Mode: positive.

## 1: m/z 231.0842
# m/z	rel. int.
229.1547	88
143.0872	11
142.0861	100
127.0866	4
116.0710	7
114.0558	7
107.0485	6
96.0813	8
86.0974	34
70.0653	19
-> By mass alone: 96.0813 C6H10N+, 70.0653 C4H8N+. RT = 24 s

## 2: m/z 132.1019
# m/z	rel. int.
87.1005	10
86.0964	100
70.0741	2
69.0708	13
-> Tentatively Leucine, CC(C)CC(N)C(=O)O or a related isomer (C6H13NO2, [M+H]+). Estimated probability 0.56. RT = 25 s.
Candidates for C6H13NO2 [M+H]+, with the chance of each: Leucine, CC(C)CC(N)C(=O)O 56% | Isoleucine, CCC(C)C(N)C(=O)O 8% | something else 36%
Peak assignments: 86.0964 C5H12N+ loss of CH2O2 | 69.0708 C5H9+ loss of CH5NO2

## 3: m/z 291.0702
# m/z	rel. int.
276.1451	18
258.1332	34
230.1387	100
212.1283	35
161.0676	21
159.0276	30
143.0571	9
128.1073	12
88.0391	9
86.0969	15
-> Ion formula C10H12N4NaO5+; adduct and structure open. Some main peaks are unassigned, so the spectrum may be mixed. RT = 27 s

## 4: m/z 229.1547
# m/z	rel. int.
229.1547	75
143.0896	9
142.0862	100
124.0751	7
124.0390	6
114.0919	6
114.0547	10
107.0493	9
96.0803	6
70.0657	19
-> [M]+ of C11H21N2O3; best candidate, uncertain: Tmap, CC(C(=O)N1CCCC1C(=O)[O-])[N+](C)(C)C. Estimated probability 0.66. RT = 30 s.
Candidates, with the chance of each: Tmap, CC(C(=O)N1CCCC1C(=O)[O-])[N+](C)(C)C as [M]+ 66% | C[N+](C)(C)CCC(=O)N1CCCC1C(=O)O as [M]+ (in silico) 3% | something else 31%
Peak assignments: 229.1547 C11H21N2O3+ precursor | 142.0862 C7H12NO2+ loss of C4H9NO | 124.0751 C7H10NO+ | 124.0390 C6H6NO2+ | 114.0919 C6H12NO+ | 114.0547 C5H8NO2+ | 107.0493 C7H7O+ | 96.0803 C6H10N+ | 70.0657 C4H8N+

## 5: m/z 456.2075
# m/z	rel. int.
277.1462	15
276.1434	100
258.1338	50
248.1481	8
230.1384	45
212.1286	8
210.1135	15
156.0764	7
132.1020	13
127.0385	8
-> Ion C18H34NO12+, likely [M+H]+ of C18H33NO12; structure open. Estimated probability 0.98. RT = 32 s.
Candidates for C18H33NO12 [M+H]+, with the chance of each: CC(C)CC(NCC1(O)OCC(O)C(OC2OC(CO)C(O)C(O)C2O)C1O)C(=O)O 23% | CC(C)CC(NCC1(O)OC(CO)C(OC2OC(CO)C(O)C(O)C2O)C1O)C(=O)O 13% | something else 64%
Peak assignments: 258.1338 C12H20NO5+ | 230.1384 C11H20NO4+ | 212.1286 C11H18NO3+ | 210.1135 C11H16NO3+ | 132.1020 C6H14NO2+ | 127.0385 C6H7O3+

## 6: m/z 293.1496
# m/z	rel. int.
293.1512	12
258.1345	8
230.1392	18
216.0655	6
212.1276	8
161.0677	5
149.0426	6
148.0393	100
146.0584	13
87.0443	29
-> Ion C15H21N2O4+, likely [M]+ of C15H21N2O4; structure open. Estimated probability 0.88. RT = 33 s.
Candidates for C15H21N2O4 [M]+, with the chance of each: C[N+](C)(C)CCOC(=O)CC1(O)C(=O)Nc2ccccc21 (in silico) 22% | something else 78%
Peak assignments: 293.1512 C15H21N2O4+ precursor | 216.0655 C12H10NO3+ loss of C3H11NO | 212.1276 C11H18NO3+ loss of C4H3NO | 148.0393 C8H6NO2+ | 87.0443 C4H7O2+

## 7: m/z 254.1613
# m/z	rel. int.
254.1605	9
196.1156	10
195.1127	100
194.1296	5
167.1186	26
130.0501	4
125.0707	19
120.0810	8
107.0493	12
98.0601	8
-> Tentatively Verpacamide A, NC(N)=NCCCC1NC(=O)C2CCCN2C1=O or a related isomer (C11H19N5O2, [M+H]+). Estimated probability 0.67. RT = 34 s.
Candidates for C11H19N5O2 [M+H]+, with the chance of each: Verpacamide A, NC(N)=NCCCC1NC(=O)C2CCCN2C1=O 67% | something else 33%
Peak assignments: 254.1605 C11H20N5O2+ precursor | 195.1127 C10H15N2O2+ loss of CH5N3 | 194.1296 C10H16N3O+ loss of CH4N2O | 167.1186 C9H15N2O+ loss of C2H5N3O | 125.0707 C6H9N2O+ | 120.0810 C8H10N+ | 107.0493 C7H7O+ | 98.0601 C5H8NO+

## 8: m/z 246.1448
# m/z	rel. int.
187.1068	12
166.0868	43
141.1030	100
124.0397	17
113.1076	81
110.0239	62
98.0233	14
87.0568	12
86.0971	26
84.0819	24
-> Tentatively Asn-Leu, CC(C)CC(NC(=O)C(N)CC(N)=O)C(=O)O or a related isomer (C10H19N3O4, [M+H]+). Estimated probability 0.64. RT = 51 s.
Candidates for C10H19N3O4 [M+H]+, with the chance of each: Asn-Leu, CC(C)CC(NC(=O)C(N)CC(N)=O)C(=O)O 64% | Asparaginyl-Isoleucine, CCC(C)C(NC(=O)C(N)CC(N)=O)C(=O)O 4% | something else 32%
Peak assignments: 166.0868 C9H12NO2+ loss of CH8N2O2 | 141.1030 C7H13N2O+ | 124.0397 C6H6NO2+ | 113.1076 C6H13N2+ | 110.0239 C5H4NO2+ | 98.0233 C4H4NO2+ | 86.0971 C5H12N+ | 84.0819 C5H10N+

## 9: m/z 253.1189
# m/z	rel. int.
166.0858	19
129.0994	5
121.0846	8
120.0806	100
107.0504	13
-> Ion C12H17N2O4+, likely [M+H]+ of C12H16N2O4; structure open. Estimated probability 0.89. RT = 79 s.
Candidates for C12H16N2O4 [M+H]+, with the chance of each: Ser-phe, NC(CO)C(=O)NC(Cc1ccccc1)C(=O)O 23% | something else 77%
Peak assignments: 166.0858 C9H12NO2+ loss of C3H5NO2 | 120.0806 C8H10N+

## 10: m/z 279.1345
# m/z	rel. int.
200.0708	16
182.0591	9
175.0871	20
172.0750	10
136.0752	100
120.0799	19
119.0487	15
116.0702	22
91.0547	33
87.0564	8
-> [M+H]+ of C14H18N2O4; probably tyrosyl-proline, NC(Cc1ccc(O)cc1)C(=O)N1CCCC1C(=O)O or a near isomer. Estimated probability 0.89. RT = 83 s.
Candidates for C14H18N2O4 [M+H]+, with the chance of each: tyrosyl-proline, NC(Cc1ccc(O)cc1)C(=O)N1CCCC1C(=O)O 89% | something else 11%
Peak assignments: 200.0708 C12H10NO2+ loss of C2H9NO2 | 175.0871 C10H11N2O+ | 172.0750 C11H10NO+ | 136.0752 C8H10NO+ | 119.0487 C8H7O+ | 116.0702 C5H10NO2+ | 91.0547 C7H7+ | 87.0564 C3H7N2O+

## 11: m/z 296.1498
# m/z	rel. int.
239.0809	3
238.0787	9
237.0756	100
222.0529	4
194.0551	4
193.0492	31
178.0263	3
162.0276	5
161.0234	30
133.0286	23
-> [M]+ of C15H22NO5; best candidate, uncertain: COc1cc(C=CC(=O)OCC[N+](C)(C)C)cc(O)c1O. Class: Cinnamic acids and derivatives. Estimated probability 0.68. RT = 179 s.
Candidates for C15H22NO5 [M]+, with the chance of each: COc1cc(C=CC(=O)OCC[N+](C)(C)C)cc(O)c1O 68% | something else 32%
Peak assignments: 237.0756 C12H13O5+ loss of C3H9N | 193.0492 C10H9O4+ | 161.0234 C9H5O3+ | 133.0286 C8H5O2+

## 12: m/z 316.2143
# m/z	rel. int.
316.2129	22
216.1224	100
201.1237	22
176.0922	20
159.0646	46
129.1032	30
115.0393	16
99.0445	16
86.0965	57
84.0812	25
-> By mass alone: 115.0393 C5H7O3+, 99.0445 C5H7O2+, 86.0965 C5H12N+, 84.0812 C5H10N+. RT = 182 s

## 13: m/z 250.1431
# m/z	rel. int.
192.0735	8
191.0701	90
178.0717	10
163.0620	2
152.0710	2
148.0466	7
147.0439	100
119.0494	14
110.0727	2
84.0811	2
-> [M]+ of C14H20NO3; best candidate, uncertain: 4-Coumaroylcholine, C[N+](C)(C)CCOC(=O)C=Cc1ccc(O)cc1. Class: Cinnamic acids and derivatives. Estimated probability 0.61. RT = 187 s.
Candidates for C14H20NO3 [M]+, with the chance of each: 4-Coumaroylcholine, C[N+](C)(C)CCOC(=O)C=Cc1ccc(O)cc1 61% | something else 39%
Peak assignments: 191.0701 C11H11O3+ loss of C3H9N | 147.0439 C9H7O2+ | 119.0494 C8H7O+

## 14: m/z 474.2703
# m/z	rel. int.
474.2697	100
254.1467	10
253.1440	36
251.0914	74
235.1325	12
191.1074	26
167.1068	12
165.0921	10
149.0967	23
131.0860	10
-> By mass alone: 149.0967 C10H13O+, 131.0860 C10H11+. RT = 188 s

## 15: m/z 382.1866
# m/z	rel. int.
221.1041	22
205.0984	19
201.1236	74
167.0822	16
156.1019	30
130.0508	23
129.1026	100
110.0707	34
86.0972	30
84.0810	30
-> By mass alone: 167.0822 C8H11N2O2+, 156.1019 C8H14NO2+, 129.1026 C6H13N2O+, 84.0810 C5H10N+. RT = 191 s

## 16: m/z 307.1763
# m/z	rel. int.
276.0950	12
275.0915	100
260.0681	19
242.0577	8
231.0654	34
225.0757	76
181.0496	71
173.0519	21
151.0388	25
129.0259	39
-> Ion formula C15H23N4O3+; adduct and structure open. This scan alone may not settle the call. Some main peaks are unassigned, so the spectrum may be mixed. RT = 193 s

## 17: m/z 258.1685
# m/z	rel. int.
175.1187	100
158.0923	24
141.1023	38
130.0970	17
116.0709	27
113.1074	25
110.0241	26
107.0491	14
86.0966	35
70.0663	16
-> By mass alone: 116.0709 C5H10NO2+, 113.1074 C6H13N2+, 86.0966 C5H12N+. RT = 193 s

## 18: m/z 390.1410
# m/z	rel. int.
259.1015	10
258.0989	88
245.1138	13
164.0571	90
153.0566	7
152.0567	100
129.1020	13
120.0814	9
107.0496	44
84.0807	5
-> [M+H]+ of C17H19N5O6; best candidate, uncertain: O=c1[nH]c(NCc2ccc(O)cc2)nc2c1ncn2C1OC(CO)C(O)C1O. Estimated probability 0.66. RT = 194 s.
Candidates for C17H19N5O6 [M+H]+, with the chance of each: O=c1[nH]c(NCc2ccc(O)cc2)nc2c1ncn2C1OC(CO)C(O)C1O 66% | something else 34%
Peak assignments: 258.0989 C12H12N5O2+ | 164.0571 C6H6N5O+ | 152.0567 C5H6N5O+ | 129.1020 C6H13N2O+ | 120.0814 C8H10N+ | 107.0496 C7H7O+ | 84.0807 C5H10N+

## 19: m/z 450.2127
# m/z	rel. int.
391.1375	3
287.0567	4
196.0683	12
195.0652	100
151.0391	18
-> Ion C23H32NO8+, likely [M]+ of C23H32NO8; structure open. Estimated probability 0.85. RT = 195 s.
Candidates for C23H32NO8 [M]+, with the chance of each: COc1cc(C(O)C(CO)Oc2ccc(C(=O)OCC[N+](C)(C)C)cc2OC)ccc1O (in silico) 20% | something else 80%
Peak assignments: 195.0652 C10H11O4+ | 151.0391 C8H7O3+

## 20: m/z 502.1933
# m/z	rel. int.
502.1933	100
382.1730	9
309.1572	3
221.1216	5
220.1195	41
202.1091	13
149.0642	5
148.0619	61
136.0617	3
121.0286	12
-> Best ion formula, uncertain: C23H28N5O8+. Estimated probability 0.51. RT = 196 s.
Peak assignments: 502.1933 C23H28N5O8+ precursor | 382.1730 C16H24N5O6+ | 220.1195 C10H14N5O+ | 202.1091 C10H12N5+ | 148.0619 C6H6N5+ | 136.0617 C5H6N5+ | 121.0286 C7H5O2+

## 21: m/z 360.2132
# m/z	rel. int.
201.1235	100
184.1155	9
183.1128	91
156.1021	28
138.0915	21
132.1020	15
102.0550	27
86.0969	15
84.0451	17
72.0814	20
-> Tentatively Glu-Val-Leu, CC(C)CC(NC(=O)C(NC(=O)C(N)CCC(=O)O)C(C)C)C(=O)O or a related isomer (C16H29N3O6, [M+H]+). Estimated probability 0.52. RT = 198 s.
Candidates for C16H29N3O6 [M+H]+, with the chance of each: Glu-Val-Leu, CC(C)CC(NC(=O)C(NC(=O)C(N)CCC(=O)O)C(C)C)C(=O)O 32% | Glu-Val-Ile, CCC(C)C(NC(=O)C(NC(=O)C(N)CCC(=O)O)C(C)C)C(=O)O 11% | something else 57%
Peak assignments: 201.1235 C9H17N2O3+ | 183.1128 C9H15N2O2+ | 156.1021 C8H14NO2+ | 138.0915 C8H12NO+ | 132.1020 C6H14NO2+ | 102.0550 C4H8NO2+ | 86.0969 C5H12N+ | 84.0451 C4H6NO+ | 72.0814 C4H10N+

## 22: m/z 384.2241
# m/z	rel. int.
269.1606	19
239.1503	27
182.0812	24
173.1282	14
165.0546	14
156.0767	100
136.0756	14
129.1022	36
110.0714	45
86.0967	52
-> Ion C17H30N5O5+, likely [M+H]+ of C17H29N5O5; structure open. Estimated probability 0.82. RT = 198 s.
Candidates for C17H29N5O5 [M+H]+, with the chance of each: CC(C)CC(NC(=O)C(N)C(C)CO)C(=O)NC(Cc1cnc[nH]1)C(=O)O (in silico) 14% | CCC(C)C(NC(=O)C(N)C(C)CO)C(=O)NC(Cc1cnc[nH]1)C(=O)O (in silico) 4% | something else 82%
Peak assignments: 269.1606 C12H21N4O3+ | 239.1503 C11H19N4O2+ | 182.0812 C9H12NO3+ | 173.1282 C8H17N2O2+ | 165.0546 C9H9O3+ | 156.0767 C6H10N3O2+ | 136.0756 C8H10NO+ | 129.1022 C6H13N2O+ | 110.0714 C5H8N3+ | 86.0967 C5H12N+

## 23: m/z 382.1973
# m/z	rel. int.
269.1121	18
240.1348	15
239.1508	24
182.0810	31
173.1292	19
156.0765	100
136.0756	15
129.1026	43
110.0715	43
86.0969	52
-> Best ion formula, uncertain: C18H28N3O6+. Estimated probability 0.77. RT = 198 s.
Candidates for C18H27N3O6 [M+H]+, with the chance of each: Leu-Ser-Tyr, CC(C)CC(N)C(=O)NC(CO)C(=O)NC(Cc1ccc(O)cc1)C(=O)O 7% | Ser-Ile-Tyr, CCC(C)C(NC(=O)C(N)CO)C(=O)NC(Cc1ccc(O)cc1)C(=O)O 5% | Ile-Ser-Tyr, CCC(C)C(N)C(=O)NC(CO)C(=O)NC(Cc1ccc(O)cc1)C(=O)O 4% | something else 84%
Peak assignments: 240.1348 C11H18N3O3+ | 182.0810 C9H12NO3+ | 173.1292 C8H17N2O2+ | 156.0765 C6H10N3O2+ | 136.0756 C8H10NO+ | 129.1026 C6H13N2O+ | 110.0715 C5H8N3+ | 86.0969 C5H12N+

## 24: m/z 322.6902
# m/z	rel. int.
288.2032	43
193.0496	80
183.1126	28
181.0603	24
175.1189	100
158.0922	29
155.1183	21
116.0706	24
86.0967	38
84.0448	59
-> By mass alone: 116.0706 C5H10NO2+, 86.0967 C5H12N+, 84.0448 C4H6NO+. RT = 201 s

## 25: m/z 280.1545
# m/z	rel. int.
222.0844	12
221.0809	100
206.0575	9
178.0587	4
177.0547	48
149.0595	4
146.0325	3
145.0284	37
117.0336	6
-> Likely Feruloylcholine, COc1cc(C=CC(=O)OCC[N+](C)(C)C)ccc1O (C15H22NO4, [M]+). Estimated probability 0.77. RT = 203 s.
Candidates for C15H22NO4 [M]+, with the chance of each: Feruloylcholine, COc1cc(C=CC(=O)OCC[N+](C)(C)C)ccc1O 77% | COc1ccc(C=CC(=O)OCC[N+](C)(C)C)cc1O 5% | something else 18%
Peak assignments: 221.0809 C12H13O4+ loss of C3H9N | 177.0547 C10H9O3+ feruloyl acylium | 145.0284 C9H5O2+ | 117.0336 C8H5O+

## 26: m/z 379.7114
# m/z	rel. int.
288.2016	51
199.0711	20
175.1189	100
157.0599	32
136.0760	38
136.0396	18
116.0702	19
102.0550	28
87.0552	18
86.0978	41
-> By mass alone: 136.0760 C8H10NO+, 116.0702 C5H10NO2+, 102.0550 C4H8NO2+, 87.0552 C3H7N2O+. RT = 204 s

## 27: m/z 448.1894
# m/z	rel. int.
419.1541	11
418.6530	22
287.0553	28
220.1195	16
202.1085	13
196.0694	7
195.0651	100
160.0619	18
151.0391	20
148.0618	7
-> By mass alone: 160.0619 C7H6N5+, 148.0618 C6H6N5+. RT = 204 s

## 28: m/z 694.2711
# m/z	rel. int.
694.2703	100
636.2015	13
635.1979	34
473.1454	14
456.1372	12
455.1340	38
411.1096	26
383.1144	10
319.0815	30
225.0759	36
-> Losses from the precursor: C3H9N to 635.1979. RT = 209 s

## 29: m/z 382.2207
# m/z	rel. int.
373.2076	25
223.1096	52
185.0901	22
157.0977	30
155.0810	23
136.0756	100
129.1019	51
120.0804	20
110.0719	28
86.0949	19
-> By mass alone: 157.0977 C7H13N2O2+, 136.0756 C8H10NO+, 129.1019 C6H13N2O+, 120.0804 C8H10N+. RT = 210 s

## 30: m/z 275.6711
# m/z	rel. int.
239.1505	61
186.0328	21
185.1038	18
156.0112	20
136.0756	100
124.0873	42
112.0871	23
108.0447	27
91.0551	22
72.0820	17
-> No confident match or formula. RT = 211 s

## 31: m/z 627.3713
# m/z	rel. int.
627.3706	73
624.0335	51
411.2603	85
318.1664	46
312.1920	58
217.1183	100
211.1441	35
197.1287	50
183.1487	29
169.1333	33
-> Tentatively CCC(C)C(NC(=O)C1CCCN1C(=O)C(N)C(C)C)C(=O)NC(C(=O)N1CCCC1C(=O)NC(C(=O)O)C(C)O)C(C)O or a related isomer (C29H50N6O9, [M+H]+). Estimated probability 0.52. RT = 211 s.
Candidates for C29H50N6O9 [M+H]+, with the chance of each: CCC(C)C(NC(=O)C1CCCN1C(=O)C(N)C(C)C)C(=O)NC(C(=O)N1CCCC1C(=O)NC(C(=O)O)C(C)O)C(C)O 35% | CC(C)CC(NC(=O)C1CCCN1C(=O)C(N)C(C)C)C(=O)NC(C(=O)N1CCCC1C(=O)NC(C(=O)O)C(C)O)C(C)O (in silico) 6% | something else 59%
Peak assignments: 627.3706 C29H51N6O9+ precursor | 318.1664 C13H24N3O6+ | 312.1920 C15H26N3O4+ | 217.1183 C9H17N2O4+ | 211.1441 C11H19N2O2+ | 197.1287 C10H17N2O2+ | 183.1487 C10H19N2O+ | 169.1333 C9H17N2O+

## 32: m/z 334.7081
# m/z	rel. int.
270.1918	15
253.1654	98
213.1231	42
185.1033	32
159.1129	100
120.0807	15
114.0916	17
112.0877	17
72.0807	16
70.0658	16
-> By mass alone: 120.0807 C8H10N+, 114.0916 C6H12NO+, 72.0807 C4H10N+. RT = 212 s

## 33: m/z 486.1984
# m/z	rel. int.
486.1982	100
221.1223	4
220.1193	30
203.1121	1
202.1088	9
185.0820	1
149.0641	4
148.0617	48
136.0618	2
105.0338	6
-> Best ion formula, uncertain: C23H28N5O7+. Estimated probability 0.90. RT = 214 s.
Peak assignments: 486.1982 C23H28N5O7+ precursor | 220.1193 C10H14N5O+ | 202.1088 C10H12N5+ | 148.0617 C6H6N5+ | 136.0618 C5H6N5+ | 105.0338 C7H5O+

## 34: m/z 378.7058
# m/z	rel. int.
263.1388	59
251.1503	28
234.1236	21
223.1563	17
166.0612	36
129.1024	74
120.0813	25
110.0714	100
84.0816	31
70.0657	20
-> By mass alone: 129.1024 C6H13N2O+, 120.0813 C8H10N+, 110.0714 C5H8N3+, 70.0657 C4H8N+. RT = 214 s

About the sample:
Source given for the study: food metagenome
Mass spectrometer: maXis
Preparation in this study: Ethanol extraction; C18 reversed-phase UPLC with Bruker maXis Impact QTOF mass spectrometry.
Material: food
Extract: ethanol
Method: C18 RP-UPLC, Bruker maXis Impact QTOF
Project: ONR - Human Diet - QTOF
Tags: food
